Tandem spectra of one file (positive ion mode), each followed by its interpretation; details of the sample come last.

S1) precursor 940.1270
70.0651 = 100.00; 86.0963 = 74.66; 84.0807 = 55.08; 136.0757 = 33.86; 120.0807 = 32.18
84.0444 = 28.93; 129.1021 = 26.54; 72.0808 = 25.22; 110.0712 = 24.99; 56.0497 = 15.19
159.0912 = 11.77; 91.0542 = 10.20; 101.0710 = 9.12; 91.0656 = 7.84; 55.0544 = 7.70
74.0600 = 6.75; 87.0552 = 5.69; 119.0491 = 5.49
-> Small ions: 159.0912 C10H11N2+, 136.0757 C8H10NO+, 110.0712 C5H8N3+, 101.0710 C4H9N2O+, 91.0542 C7H7+, 87.0552 C3H7N2O+, 86.0963 C5H12N+, 84.0807 C5H10N+, 84.0444 C4H6NO+, 74.0600 C3H8NO+, 72.0808 C4H10N+, 70.0651 C4H8N+, 56.0497 C3H6N+, 55.0544 C4H7+. Often a marker: 136.0757 (tyrosine immonium), 110.0712 (histidine immonium), 86.0963 (leucine or isoleucine immonium); isomers are possible. Formula: undetermined. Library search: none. It comes off at 5.7 min.

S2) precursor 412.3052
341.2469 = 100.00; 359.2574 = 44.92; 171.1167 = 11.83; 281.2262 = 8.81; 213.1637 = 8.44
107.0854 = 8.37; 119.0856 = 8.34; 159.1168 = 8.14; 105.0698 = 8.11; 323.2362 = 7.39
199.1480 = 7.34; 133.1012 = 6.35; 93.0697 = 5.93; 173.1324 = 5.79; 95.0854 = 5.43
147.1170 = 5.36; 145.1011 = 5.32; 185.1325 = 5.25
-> Tentatively Norcholic acid, CC(CC(=O)O)C1CCC2C3C(O)CC4CC(O)CCC4(C)C3CC(O)C12C (C23H38O5, [M+NH4]+). Estimated probability 0.53. It comes off at 5.8 min.
Peak formulas, by exact mass: 93.0697 C7H9+ | 95.0854 C7H11+ | 105.0698 C8H9+ | 107.0854 C8H11+ | 119.0856 C9H11+ | 133.1012 C10H13+ | 145.1011 C11H13+ | 147.1170 C11H15+ | 159.1168 C12H15+ | 171.1167 C13H15+ | 173.1324 C13H17+ | 185.1325 C14H17+ | 199.1480 C15H19+ | 213.1637 C16H21+ | 281.2262 C21H29+ | 323.2362 C23H31O+ (H11NO4 lost) | 341.2469 C23H33O2+ (H9NO3 lost) | 359.2574 C23H35O3+ (2 H2O + NH3 lost)
Ranked candidates for C23H38O5 [M+NH4]+: Norcholic acid, CC(CC(=O)O)C1CCC2C3C(O)CC4CC(O)CCC4(C)C3CC(O)C12C, p=0.53 | CC(CCC(=O)O)C1CCC2C1C(O)CC1C2C(O)CC2CC(O)CCC21C, p=0.08 | CC(CCC(=O)O)C1CCC2C3C(O)CC4CC(O)CCC4C3CC(O)C12C, p=0.05 | Noravicholic acid, CC(CC(=O)O)C1C(O)CC2C3C(O)CC4CC(O)CCC4(C)C3CCC21C, p=0.04 | CC(CCC(=O)O)C1C(O)CC2C1CCC1C2C(O)CC2CC(O)CCC21C, p=0.04 | something else, p=0.26

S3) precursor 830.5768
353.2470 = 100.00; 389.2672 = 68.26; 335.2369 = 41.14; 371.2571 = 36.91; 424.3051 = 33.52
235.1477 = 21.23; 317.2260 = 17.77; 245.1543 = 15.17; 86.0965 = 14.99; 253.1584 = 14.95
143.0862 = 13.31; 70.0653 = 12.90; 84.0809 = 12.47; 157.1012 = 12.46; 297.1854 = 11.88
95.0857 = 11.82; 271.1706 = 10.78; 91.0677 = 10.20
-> Tentatively 3-Dehydrocholic acid, CC(CCC(=O)O)C1CCC2C3C(O)CC4CC(=O)CCC4(C)C3CC(O)C12C (C24H38O5, [2M+NH4]+). Another ion of the same compound would help confirm this. Estimated probability 0.50. It comes off at 5.8 min.
Peak formulas, by exact mass: 70.0653 C4H8N+ | 84.0809 C5H10N+ | 86.0965 C5H12N+ | 95.0857 C7H11+ | 143.0862 C11H11+ | 157.1012 C12H13+ | 235.1477 C18H19+ | 245.1543 C16H21O2+ | 253.1584 C18H21O+ | 297.1854 C20H25O2+ | 317.2260 C24H29+ | 335.2369 C24H31O+ | 353.2470 C24H33O2+ | 371.2571 C24H35O3+ | 389.2672 C24H37O4+ | 424.3051 C24H42NO5+

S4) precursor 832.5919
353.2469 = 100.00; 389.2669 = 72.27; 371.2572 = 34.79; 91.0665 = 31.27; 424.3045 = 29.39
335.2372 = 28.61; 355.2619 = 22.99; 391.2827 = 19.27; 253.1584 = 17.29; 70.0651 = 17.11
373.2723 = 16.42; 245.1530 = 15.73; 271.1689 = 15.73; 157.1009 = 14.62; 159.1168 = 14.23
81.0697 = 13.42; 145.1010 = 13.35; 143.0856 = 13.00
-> Best ion formula, uncertain: C48H82NO10+. This scan alone may not settle the call. Estimated probability 0.81. It comes off at 5.8 min.
Peak formulas, by exact mass: 81.0697 C6H9+ | 143.0856 C11H11+ | 145.1010 C11H13+ | 157.1009 C12H13+ | 159.1168 C12H15+ | 245.1530 C16H21O2+ | 253.1584 C18H21O+ | 271.1689 C18H23O2+ | 335.2372 C24H31O+ | 353.2469 C24H33O2+ | 355.2619 C24H35O2+ | 371.2572 C24H35O3+ | 373.2723 C24H37O3+ | 389.2669 C24H37O4+ | 391.2827 C24H39O4+ | 424.3045 C24H42NO5+

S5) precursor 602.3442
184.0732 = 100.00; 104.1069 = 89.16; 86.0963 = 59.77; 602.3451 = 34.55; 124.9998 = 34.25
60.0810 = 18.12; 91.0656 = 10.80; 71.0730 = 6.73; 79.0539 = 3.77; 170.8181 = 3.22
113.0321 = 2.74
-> Likely the lipid PC 22:4;O (C30H52NO9P, [M+H]+). Estimated probability 0.76. It comes off at 5.8 min.
Peak formulas, by exact mass: 60.0810 C3H10N+ | 86.0963 C5H12N+ | 104.1069 C5H14NO+ | 124.9998 C2H6O4P+ | 184.0732 C5H15NO4P+ | 602.3451 C30H53NO9P+ (precursor)

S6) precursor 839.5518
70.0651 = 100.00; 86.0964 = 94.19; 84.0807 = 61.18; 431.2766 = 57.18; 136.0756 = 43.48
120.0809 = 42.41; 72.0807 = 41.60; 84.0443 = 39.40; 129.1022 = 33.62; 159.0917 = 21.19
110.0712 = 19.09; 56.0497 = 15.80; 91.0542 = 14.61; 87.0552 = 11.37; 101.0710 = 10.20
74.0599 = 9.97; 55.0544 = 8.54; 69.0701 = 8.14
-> Small ions: 159.0917 C10H11N2+, 136.0756 C8H10NO+, 110.0712 C5H8N3+, 101.0710 C4H9N2O+, 91.0542 C7H7+, 87.0552 C3H7N2O+, 86.0964 C5H12N+, 84.0807 C5H10N+, 84.0443 C4H6NO+, 74.0599 C3H8NO+, 72.0807 C4H10N+, 70.0651 C4H8N+, 69.0701 C5H9+, 56.0497 C3H6N+, 55.0544 C4H7+. Often a marker: 159.0917 (tryptophan immonium), 136.0756 (tyrosine immonium), 110.0712 (histidine immonium); isomers are possible. Formula: undetermined. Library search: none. It comes off at 5.8 min.

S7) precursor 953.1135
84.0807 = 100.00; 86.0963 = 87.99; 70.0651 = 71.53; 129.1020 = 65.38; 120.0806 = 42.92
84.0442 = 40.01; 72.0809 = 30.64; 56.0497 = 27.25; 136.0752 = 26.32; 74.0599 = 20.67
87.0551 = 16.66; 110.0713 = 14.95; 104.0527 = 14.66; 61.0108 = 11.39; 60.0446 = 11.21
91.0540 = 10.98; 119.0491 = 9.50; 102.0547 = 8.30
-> Small ions: 110.0713 C5H8N3+, 102.0547 C4H8NO2+, 91.0540 C7H7+, 87.0551 C3H7N2O+, 86.0963 C5H12N+, 84.0807 C5H10N+, 84.0442 C4H6NO+, 74.0599 C3H8NO+, 72.0809 C4H10N+, 70.0651 C4H8N+, 60.0446 C2H6NO+, 56.0497 C3H6N+. Often a marker: 86.0963 (leucine or isoleucine immonium), 84.0807 (lysine or pipecolate immonium), 84.0442 (glutamate or glutamine fragment); isomers are possible. Formula: undetermined. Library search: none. It comes off at 5.8 min.

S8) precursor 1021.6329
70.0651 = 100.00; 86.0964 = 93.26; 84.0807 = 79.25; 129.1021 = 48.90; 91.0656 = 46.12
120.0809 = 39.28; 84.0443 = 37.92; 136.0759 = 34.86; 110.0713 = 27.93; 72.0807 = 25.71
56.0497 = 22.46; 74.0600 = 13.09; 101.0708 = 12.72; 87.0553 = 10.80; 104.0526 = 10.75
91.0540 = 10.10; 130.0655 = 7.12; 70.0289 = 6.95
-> Small ions: 136.0759 C8H10NO+, 130.0655 C9H8N+, 110.0713 C5H8N3+, 101.0708 C4H9N2O+, 91.0540 C7H7+, 87.0553 C3H7N2O+, 86.0964 C5H12N+, 84.0807 C5H10N+, 84.0443 C4H6NO+, 74.0600 C3H8NO+, 72.0807 C4H10N+, 70.0651 C4H8N+, 70.0289 C3H4NO+, 56.0497 C3H6N+. Often a marker: 136.0759 (tyrosine immonium), 110.0713 (histidine immonium), 86.0964 (leucine or isoleucine immonium); isomers are possible. Formula: undetermined. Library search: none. It comes off at 5.9 min.

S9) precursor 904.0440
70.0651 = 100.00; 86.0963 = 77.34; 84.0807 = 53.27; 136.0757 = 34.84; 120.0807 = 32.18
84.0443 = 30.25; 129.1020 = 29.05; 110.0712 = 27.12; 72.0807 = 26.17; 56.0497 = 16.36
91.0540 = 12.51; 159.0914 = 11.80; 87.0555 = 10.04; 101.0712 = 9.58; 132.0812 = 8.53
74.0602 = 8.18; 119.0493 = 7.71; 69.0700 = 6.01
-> Small ions: 159.0914 C10H11N2+, 136.0757 C8H10NO+, 132.0812 C9H10N+, 110.0712 C5H8N3+, 101.0712 C4H9N2O+, 91.0540 C7H7+, 87.0555 C3H7N2O+, 86.0963 C5H12N+, 84.0807 C5H10N+, 84.0443 C4H6NO+, 74.0602 C3H8NO+, 72.0807 C4H10N+, 70.0651 C4H8N+, 69.0700 C5H9+, 56.0497 C3H6N+. Often a marker: 136.0757 (tyrosine immonium), 110.0712 (histidine immonium), 86.0963 (leucine or isoleucine immonium); isomers are possible. Formula: undetermined. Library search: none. It comes off at 5.9 min.

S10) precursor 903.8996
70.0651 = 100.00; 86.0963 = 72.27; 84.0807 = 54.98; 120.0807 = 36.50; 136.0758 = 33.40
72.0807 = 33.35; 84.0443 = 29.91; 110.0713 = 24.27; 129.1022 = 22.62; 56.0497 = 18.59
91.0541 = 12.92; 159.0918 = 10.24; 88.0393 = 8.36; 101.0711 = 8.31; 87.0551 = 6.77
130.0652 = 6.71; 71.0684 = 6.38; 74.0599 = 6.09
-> Small ions: 159.0918 C10H11N2+, 136.0758 C8H10NO+, 130.0652 C9H8N+, 110.0713 C5H8N3+, 101.0711 C4H9N2O+, 91.0541 C7H7+, 88.0393 C3H6NO2+, 87.0551 C3H7N2O+, 86.0963 C5H12N+, 84.0807 C5H10N+, 84.0443 C4H6NO+, 74.0599 C3H8NO+, 72.0807 C4H10N+, 70.0651 C4H8N+, 56.0497 C3H6N+. Often a marker: 136.0758 (tyrosine immonium), 110.0713 (histidine immonium), 86.0963 (leucine or isoleucine immonium); isomers are possible. Formula: undetermined. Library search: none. It comes off at 5.9 min.

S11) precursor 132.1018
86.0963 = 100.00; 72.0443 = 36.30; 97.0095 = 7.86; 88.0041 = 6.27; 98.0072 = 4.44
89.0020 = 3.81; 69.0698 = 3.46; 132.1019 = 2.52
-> Tentatively Leucine, CC(C)CC(N)C(=O)O or a related isomer (C6H13NO2, [M+H]+). Estimated probability 0.68. It comes off at 5.9 min.
Peak formulas, by exact mass: 72.0443 C3H6NO+ (C3H8O lost) | 86.0963 C5H12N+ (CH2O2 lost) | 132.1019 C6H14NO2+ (precursor)
Ranked candidates for C6H13NO2 [M+H]+: Leucine, CC(C)CC(N)C(=O)O, p=0.68 | Isoleucine, CCC(C)C(N)C(=O)O, p=0.04 | something else, p=0.28

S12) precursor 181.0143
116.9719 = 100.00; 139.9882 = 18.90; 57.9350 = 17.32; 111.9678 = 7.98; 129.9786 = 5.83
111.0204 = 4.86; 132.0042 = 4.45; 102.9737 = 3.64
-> Reads as inorganic or metal-containing ion. Estimated probability 0.80. It comes off at 5.9 min.

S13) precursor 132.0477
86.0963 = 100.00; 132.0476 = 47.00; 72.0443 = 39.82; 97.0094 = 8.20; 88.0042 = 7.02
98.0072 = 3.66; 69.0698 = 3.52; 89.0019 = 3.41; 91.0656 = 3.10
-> Small ions: 72.0443 C3H6NO+. Formula: undetermined. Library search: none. It comes off at 5.9 min.

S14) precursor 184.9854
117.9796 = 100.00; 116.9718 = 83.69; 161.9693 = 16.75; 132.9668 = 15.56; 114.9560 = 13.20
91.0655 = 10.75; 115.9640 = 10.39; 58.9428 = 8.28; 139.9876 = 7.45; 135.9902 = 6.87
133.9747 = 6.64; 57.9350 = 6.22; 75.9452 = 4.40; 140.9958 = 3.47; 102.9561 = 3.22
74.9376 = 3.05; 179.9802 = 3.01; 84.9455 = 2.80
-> Reads as inorganic or metal-containing ion. Estimated probability 0.80. It comes off at 5.9 min.

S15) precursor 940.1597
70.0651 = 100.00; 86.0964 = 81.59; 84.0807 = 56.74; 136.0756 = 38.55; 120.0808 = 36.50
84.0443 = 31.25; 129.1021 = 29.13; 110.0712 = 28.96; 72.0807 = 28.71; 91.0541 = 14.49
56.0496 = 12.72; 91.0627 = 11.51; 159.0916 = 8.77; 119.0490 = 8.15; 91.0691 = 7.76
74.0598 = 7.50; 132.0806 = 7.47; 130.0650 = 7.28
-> Small ions: 159.0916 C10H11N2+, 136.0756 C8H10NO+, 132.0806 C9H10N+, 130.0650 C9H8N+, 110.0712 C5H8N3+, 91.0541 C7H7+, 86.0964 C5H12N+, 84.0807 C5H10N+, 84.0443 C4H6NO+, 74.0598 C3H8NO+, 72.0807 C4H10N+, 70.0651 C4H8N+, 56.0496 C3H6N+. Often a marker: 136.0756 (tyrosine immonium), 110.0712 (histidine immonium), 86.0964 (leucine or isoleucine immonium); isomers are possible. Formula: undetermined. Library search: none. It comes off at 5.9 min.

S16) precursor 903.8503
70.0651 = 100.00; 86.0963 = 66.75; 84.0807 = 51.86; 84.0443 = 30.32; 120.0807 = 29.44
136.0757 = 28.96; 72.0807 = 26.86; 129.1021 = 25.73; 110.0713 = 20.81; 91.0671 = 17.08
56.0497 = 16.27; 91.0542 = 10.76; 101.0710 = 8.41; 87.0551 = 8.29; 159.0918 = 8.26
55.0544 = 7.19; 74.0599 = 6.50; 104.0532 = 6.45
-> Small ions: 159.0918 C10H11N2+, 136.0757 C8H10NO+, 110.0713 C5H8N3+, 101.0710 C4H9N2O+, 91.0542 C7H7+, 87.0551 C3H7N2O+, 86.0963 C5H12N+, 84.0807 C5H10N+, 84.0443 C4H6NO+, 74.0599 C3H8NO+, 72.0807 C4H10N+, 70.0651 C4H8N+, 56.0497 C3H6N+, 55.0544 C4H7+. Often a marker: 136.0757 (tyrosine immonium), 110.0713 (histidine immonium), 86.0963 (leucine or isoleucine immonium); isomers are possible. Formula: undetermined. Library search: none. It comes off at 5.9 min.

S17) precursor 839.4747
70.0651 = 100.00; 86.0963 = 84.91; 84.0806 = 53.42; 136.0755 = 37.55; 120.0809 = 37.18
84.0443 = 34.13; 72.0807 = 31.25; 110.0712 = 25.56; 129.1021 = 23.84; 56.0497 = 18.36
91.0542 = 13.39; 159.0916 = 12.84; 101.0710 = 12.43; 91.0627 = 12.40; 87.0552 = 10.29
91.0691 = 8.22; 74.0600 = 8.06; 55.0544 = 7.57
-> Small ions: 159.0916 C10H11N2+, 136.0755 C8H10NO+, 110.0712 C5H8N3+, 101.0710 C4H9N2O+, 91.0542 C7H7+, 87.0552 C3H7N2O+, 86.0963 C5H12N+, 84.0806 C5H10N+, 84.0443 C4H6NO+, 74.0600 C3H8NO+, 72.0807 C4H10N+, 70.0651 C4H8N+, 56.0497 C3H6N+, 55.0544 C4H7+. Often a marker: 136.0755 (tyrosine immonium), 110.0712 (histidine immonium), 86.0963 (leucine or isoleucine immonium); isomers are possible. Formula: undetermined. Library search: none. It comes off at 5.9 min.

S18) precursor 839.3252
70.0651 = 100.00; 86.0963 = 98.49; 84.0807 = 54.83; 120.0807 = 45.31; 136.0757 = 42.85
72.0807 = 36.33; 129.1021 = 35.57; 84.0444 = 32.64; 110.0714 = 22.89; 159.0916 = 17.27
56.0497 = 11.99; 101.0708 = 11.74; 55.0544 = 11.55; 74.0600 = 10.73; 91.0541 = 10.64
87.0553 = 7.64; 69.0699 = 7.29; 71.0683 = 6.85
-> Small ions: 159.0916 C10H11N2+, 136.0757 C8H10NO+, 110.0714 C5H8N3+, 101.0708 C4H9N2O+, 91.0541 C7H7+, 87.0553 C3H7N2O+, 86.0963 C5H12N+, 84.0807 C5H10N+, 84.0444 C4H6NO+, 74.0600 C3H8NO+, 72.0807 C4H10N+, 70.0651 C4H8N+, 69.0699 C5H9+, 56.0497 C3H6N+, 55.0544 C4H7+. Often a marker: 159.0916 (tryptophan immonium), 136.0757 (tyrosine immonium), 110.0714 (histidine immonium); isomers are possible. Formula: undetermined. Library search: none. It comes off at 5.9 min.

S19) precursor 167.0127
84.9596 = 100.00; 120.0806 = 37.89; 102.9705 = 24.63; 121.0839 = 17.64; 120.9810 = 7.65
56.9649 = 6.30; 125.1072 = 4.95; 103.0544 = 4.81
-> Reads as calcium adduct ion (CaC5H7N2O2+). Estimated probability 0.86. It comes off at 5.9 min.

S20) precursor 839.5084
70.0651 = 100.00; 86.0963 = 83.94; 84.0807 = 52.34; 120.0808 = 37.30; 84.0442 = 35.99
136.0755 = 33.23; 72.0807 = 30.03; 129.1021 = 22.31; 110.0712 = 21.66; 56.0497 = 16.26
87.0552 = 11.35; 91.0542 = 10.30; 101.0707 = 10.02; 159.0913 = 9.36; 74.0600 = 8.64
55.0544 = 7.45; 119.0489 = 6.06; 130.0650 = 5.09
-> Small ions: 159.0913 C10H11N2+, 136.0755 C8H10NO+, 130.0650 C9H8N+, 110.0712 C5H8N3+, 101.0707 C4H9N2O+, 91.0542 C7H7+, 87.0552 C3H7N2O+, 86.0963 C5H12N+, 84.0807 C5H10N+, 84.0442 C4H6NO+, 74.0600 C3H8NO+, 72.0807 C4H10N+, 70.0651 C4H8N+, 56.0497 C3H6N+, 55.0544 C4H7+. Often a marker: 136.0755 (tyrosine immonium), 110.0712 (histidine immonium), 86.0963 (leucine or isoleucine immonium); isomers are possible. Formula: undetermined. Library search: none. It comes off at 5.9 min.

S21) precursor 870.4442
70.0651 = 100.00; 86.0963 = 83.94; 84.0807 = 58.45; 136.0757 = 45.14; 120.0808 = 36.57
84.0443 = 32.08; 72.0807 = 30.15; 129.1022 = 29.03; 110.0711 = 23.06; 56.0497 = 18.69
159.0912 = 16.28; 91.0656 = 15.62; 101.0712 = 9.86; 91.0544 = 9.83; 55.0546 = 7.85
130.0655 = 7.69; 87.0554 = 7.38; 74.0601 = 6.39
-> Small ions: 159.0912 C10H11N2+, 136.0757 C8H10NO+, 130.0655 C9H8N+, 110.0711 C5H8N3+, 101.0712 C4H9N2O+, 91.0544 C7H7+, 87.0554 C3H7N2O+, 86.0963 C5H12N+, 84.0807 C5H10N+, 84.0443 C4H6NO+, 74.0601 C3H8NO+, 72.0807 C4H10N+, 70.0651 C4H8N+, 56.0497 C3H6N+, 55.0546 C4H7+. Often a marker: 159.0912 (tryptophan immonium), 136.0757 (tyrosine immonium), 110.0711 (histidine immonium); isomers are possible. Formula: undetermined. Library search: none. It comes off at 6.0 min.

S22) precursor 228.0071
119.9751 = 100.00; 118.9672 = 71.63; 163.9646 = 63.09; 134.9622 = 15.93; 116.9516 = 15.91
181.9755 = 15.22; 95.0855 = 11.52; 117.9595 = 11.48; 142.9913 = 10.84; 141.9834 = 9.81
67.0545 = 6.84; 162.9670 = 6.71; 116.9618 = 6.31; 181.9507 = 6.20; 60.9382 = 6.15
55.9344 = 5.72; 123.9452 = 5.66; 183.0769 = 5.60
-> Reads as inorganic or metal-containing ion. Estimated probability 0.80. It comes off at 6.0 min.

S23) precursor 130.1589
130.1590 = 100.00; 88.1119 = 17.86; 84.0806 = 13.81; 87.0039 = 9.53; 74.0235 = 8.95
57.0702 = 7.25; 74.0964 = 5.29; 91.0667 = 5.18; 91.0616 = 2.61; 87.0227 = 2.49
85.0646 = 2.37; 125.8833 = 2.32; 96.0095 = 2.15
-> Composition C8H20N+; not identified further. May be an in-source fragment. It comes off at 6.0 min.

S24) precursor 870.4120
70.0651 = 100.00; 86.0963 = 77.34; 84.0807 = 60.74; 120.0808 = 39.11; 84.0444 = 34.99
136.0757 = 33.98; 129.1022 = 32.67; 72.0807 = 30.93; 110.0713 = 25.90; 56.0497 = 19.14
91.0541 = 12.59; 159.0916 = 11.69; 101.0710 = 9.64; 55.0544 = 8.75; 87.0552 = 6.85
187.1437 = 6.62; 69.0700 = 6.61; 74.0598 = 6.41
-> Small ions: 159.0916 C10H11N2+, 136.0757 C8H10NO+, 110.0713 C5H8N3+, 101.0710 C4H9N2O+, 91.0541 C7H7+, 87.0552 C3H7N2O+, 86.0963 C5H12N+, 84.0807 C5H10N+, 84.0444 C4H6NO+, 74.0598 C3H8NO+, 72.0807 C4H10N+, 70.0651 C4H8N+, 69.0700 C5H9+, 56.0497 C3H6N+, 55.0544 C4H7+. Often a marker: 136.0757 (tyrosine immonium), 110.0713 (histidine immonium), 86.0963 (leucine or isoleucine immonium); isomers are possible. Formula: undetermined. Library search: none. It comes off at 6.0 min.

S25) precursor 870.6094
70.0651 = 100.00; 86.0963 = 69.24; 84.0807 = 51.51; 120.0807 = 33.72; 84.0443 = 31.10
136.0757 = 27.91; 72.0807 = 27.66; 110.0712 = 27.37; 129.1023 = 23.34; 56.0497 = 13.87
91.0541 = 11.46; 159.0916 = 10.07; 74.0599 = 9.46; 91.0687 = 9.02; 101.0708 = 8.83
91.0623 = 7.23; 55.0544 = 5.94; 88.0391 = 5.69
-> Small ions: 159.0916 C10H11N2+, 136.0757 C8H10NO+, 110.0712 C5H8N3+, 101.0708 C4H9N2O+, 91.0541 C7H7+, 88.0391 C3H6NO2+, 86.0963 C5H12N+, 84.0807 C5H10N+, 84.0443 C4H6NO+, 74.0599 C3H8NO+, 72.0807 C4H10N+, 70.0651 C4H8N+, 56.0497 C3H6N+, 55.0544 C4H7+. Often a marker: 136.0757 (tyrosine immonium), 110.0712 (histidine immonium), 86.0963 (leucine or isoleucine immonium); isomers are possible. Formula: undetermined. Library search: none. It comes off at 6.0 min.

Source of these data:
Sample origin: Mus musculus
MS platform: Q Exactive
This injection: material: liver; extract: 70% methanol; genotype: Baat knockout
Title: BAAT knockout mouse metabolome
Repository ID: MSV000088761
